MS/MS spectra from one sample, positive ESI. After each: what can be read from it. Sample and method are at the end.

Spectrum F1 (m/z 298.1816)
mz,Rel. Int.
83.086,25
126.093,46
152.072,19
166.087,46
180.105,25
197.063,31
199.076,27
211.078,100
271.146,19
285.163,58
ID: Fragments with one fitting formula: 166.087 C9H12NO2+, 83.086 C6H11+. No formula scored well. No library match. Retention 245 s.

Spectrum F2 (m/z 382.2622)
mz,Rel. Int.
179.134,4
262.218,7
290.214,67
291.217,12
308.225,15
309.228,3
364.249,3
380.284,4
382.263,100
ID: Tentative formulas, best first: C18H40NO5S+ (score 0.25, explains 55%). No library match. Retention 242 s.

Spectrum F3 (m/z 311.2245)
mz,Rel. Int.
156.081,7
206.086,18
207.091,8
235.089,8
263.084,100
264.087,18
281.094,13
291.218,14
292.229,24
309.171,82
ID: Precursor loses HF to 291.218. Fragments with one fitting formula: 156.081 C11H10N+. No formula scored well. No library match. Retention 241 s.

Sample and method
Sample origin: Mus musculus
MS platform: impact
Preparation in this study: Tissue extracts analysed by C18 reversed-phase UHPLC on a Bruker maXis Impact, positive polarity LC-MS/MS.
Sample: method: C18 RP-UHPLC positive maXis Impact; material: vagina; treatment: Trichomonas colonization
Accession: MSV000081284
